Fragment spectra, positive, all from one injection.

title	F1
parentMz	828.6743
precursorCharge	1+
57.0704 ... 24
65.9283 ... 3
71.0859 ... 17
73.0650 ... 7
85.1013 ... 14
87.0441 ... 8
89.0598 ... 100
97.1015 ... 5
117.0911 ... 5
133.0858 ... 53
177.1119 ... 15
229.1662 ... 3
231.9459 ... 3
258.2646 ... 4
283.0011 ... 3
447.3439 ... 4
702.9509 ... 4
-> Ion formula probably C44H94NO12+. Estimated probability 0.69. Retention time: 395 s.
Fragment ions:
117.0911 C6H13O2+
97.1015 C7H13+
87.0441 C4H7O2+
85.1013 C6H13+
73.0650 C4H9O+
71.0859 C5H11+
57.0704 C4H9+
Possible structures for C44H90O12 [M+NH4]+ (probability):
CCCCCCCCCCCCCCCCCCCCCCOCCOCCOCCOCCOCCOCCOCCOCCOCCOCCOCCO (in silico) 17%
none of these 83%

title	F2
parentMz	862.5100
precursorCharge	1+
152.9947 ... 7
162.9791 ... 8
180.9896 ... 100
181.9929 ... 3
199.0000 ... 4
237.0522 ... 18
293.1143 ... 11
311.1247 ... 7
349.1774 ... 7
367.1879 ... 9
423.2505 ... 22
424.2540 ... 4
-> Ion formula probably C41H77NNaO16+. This ion alone may not settle the call. Estimated probability 0.52. Retention time: 284 s.

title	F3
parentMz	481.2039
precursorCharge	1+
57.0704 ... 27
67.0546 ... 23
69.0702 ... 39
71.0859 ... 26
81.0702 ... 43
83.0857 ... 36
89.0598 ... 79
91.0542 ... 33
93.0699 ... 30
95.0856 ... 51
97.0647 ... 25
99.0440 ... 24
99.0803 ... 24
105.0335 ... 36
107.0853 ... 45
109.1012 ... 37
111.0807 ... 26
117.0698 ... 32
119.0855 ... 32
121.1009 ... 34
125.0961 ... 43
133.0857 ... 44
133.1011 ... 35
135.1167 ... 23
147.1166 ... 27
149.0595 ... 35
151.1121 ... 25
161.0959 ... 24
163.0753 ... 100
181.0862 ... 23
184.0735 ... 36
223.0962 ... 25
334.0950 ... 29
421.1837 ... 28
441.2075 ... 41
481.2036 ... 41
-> Mass differences fit C2H4O2 to 421.1837. Small ions: 151.1121 C10H15O+, 147.1166 C11H15+, 135.1167 C10H15+, 133.1011 C10H13+, 121.1009 C9H13+, 119.0855 C9H11+, 117.0698 C9H9+, 109.1012 C8H13+, 107.0853 C8H11+, 95.0856 C7H11+, 93.0699 C7H9+, 91.0542 C7H7+, 89.0598 C4H9O2+, 83.0857 C6H11+, 81.0702 C6H9+, 71.0859 C5H11+, 69.0702 C5H9+, 67.0546 C5H7+, 57.0704 C4H9+. Commonly read as 91.0542 (benzyl or tropylium), 89.0598 (polyethylene glycol unit), though other structures fit. Tentative formulas, best first: C19H33N2O12+ 0.21. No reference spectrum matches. Retention time: 230 s.

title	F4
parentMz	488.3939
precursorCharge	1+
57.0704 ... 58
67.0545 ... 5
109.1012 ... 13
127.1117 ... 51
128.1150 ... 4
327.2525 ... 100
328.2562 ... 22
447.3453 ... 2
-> Ion formula probably C27H54NO6+. Retention time: 355 s.
Fragment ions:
327.2525 C19H35O4+
127.1117 C8H15O+
109.1012 C8H13+
67.0545 C5H7+
57.0704 C4H9+

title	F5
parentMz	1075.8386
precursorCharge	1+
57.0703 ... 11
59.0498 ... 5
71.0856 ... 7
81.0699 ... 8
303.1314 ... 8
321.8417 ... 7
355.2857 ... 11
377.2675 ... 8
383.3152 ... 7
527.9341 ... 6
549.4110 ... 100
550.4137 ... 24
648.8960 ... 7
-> Composition C62H116NaO12+; not identified further. Some main peaks are unassigned, so the spectrum may be mixed. Retention time: 395 s.

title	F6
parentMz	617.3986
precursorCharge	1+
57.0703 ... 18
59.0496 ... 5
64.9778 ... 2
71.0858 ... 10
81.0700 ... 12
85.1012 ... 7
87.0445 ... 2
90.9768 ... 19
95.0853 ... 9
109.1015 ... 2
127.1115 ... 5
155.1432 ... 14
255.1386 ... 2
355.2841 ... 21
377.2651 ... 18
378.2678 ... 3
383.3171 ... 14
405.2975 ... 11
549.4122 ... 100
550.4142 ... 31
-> Small ions: 95.0853 C7H11+, 85.1012 C6H13+, 81.0700 C6H9+, 71.0858 C5H11+, 57.0703 C4H9+. No formula scored well. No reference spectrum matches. Retention time: 393 s.

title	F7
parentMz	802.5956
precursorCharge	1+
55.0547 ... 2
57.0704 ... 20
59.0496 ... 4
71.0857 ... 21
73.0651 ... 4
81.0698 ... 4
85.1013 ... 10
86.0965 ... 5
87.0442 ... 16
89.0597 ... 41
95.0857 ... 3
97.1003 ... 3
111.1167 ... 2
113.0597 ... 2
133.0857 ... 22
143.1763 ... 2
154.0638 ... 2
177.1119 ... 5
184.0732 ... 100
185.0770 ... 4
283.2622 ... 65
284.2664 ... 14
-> Small ions: 89.0597 C4H9O2+, 87.0442 C4H7O2+, 85.1013 C6H13+, 71.0857 C5H11+, 57.0704 C4H9+. Commonly read as 89.0597 (polyethylene glycol unit), though other structures fit. No formula scored well. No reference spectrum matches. Retention time: 312 s.

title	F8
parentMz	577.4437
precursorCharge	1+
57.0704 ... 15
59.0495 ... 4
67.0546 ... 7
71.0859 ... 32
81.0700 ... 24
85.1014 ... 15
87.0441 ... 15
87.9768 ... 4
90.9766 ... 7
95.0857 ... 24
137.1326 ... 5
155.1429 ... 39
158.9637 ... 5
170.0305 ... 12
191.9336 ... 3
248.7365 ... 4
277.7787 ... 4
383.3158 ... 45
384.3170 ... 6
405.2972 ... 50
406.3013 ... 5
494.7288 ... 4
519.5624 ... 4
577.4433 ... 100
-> Ion formula probably C33H62NaO6+. Retention time: 426 s.
Fragment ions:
577.4433 C33H62NaO6+ (precursor)
405.2972 C23H42NaO4+
155.1429 C10H19O+
137.1326 C10H17+
95.0857 C7H11+
87.0441 C4H7O2+
85.1014 C6H13+
81.0700 C6H9+
71.0859 C5H11+
67.0546 C5H7+
59.0495 C3H7O+
57.0704 C4H9+

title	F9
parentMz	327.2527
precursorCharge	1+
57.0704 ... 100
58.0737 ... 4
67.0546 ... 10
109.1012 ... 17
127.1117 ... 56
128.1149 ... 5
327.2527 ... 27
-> Ion formula probably C19H35O4+. Retention time: 293 s.
Fragment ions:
327.2527 C19H35O4+ (precursor)
127.1117 C8H15O+
109.1012 C8H13+
67.0546 C5H7+
57.0704 C4H9+

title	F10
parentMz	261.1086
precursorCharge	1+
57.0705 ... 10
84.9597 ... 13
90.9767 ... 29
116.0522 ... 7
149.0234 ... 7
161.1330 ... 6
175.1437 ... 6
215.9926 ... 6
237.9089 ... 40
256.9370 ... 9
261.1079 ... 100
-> Reads as inorganic or metal-containing ion. Estimated probability 0.80. Retention time: 540 s.

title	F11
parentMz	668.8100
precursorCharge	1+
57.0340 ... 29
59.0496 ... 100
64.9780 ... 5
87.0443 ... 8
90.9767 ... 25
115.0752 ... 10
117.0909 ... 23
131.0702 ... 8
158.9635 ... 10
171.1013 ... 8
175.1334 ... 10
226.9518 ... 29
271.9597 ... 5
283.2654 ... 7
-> Small ions: 87.0443 C4H7O2+, 59.0496 C3H7O+, 57.0340 C3H5O+. No formula scored well. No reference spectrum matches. Retention time: 424 s.

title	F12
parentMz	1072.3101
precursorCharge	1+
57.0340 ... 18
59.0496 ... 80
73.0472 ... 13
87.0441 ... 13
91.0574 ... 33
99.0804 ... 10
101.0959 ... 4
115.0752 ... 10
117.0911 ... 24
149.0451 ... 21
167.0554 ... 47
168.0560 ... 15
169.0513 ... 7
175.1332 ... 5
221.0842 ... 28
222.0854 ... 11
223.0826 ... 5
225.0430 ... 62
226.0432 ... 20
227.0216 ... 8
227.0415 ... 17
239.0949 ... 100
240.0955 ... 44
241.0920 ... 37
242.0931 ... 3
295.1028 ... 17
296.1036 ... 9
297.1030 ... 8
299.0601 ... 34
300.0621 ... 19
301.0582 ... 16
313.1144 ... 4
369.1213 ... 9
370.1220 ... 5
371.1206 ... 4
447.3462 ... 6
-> Reads as siloxane background ion. A better scan would help confirm this. Estimated probability 0.93. Retention time: 418 s.

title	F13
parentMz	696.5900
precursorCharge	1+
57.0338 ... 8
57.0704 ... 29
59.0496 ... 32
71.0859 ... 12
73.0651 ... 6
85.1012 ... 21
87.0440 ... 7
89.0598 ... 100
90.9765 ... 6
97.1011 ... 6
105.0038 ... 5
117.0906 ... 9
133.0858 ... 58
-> Small ions: 97.1011 C7H13+, 89.0598 C4H9O2+, 87.0440 C4H7O2+, 85.1012 C6H13+, 71.0859 C5H11+, 59.0496 C3H7O+, 57.0704 C4H9+, 57.0338 C3H5O+. Commonly read as 89.0598 (polyethylene glycol unit), though other structures fit. No formula scored well. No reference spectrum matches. Retention time: 398 s.

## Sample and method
Organism: Homo sapiens
Mass spectrometer: Q Exactive
Sample metadata: material: oral cavity swab; method: C18 reverse phase, positive ESI, Q Exactive; extract: ethanol-water (9:1); time: day 5
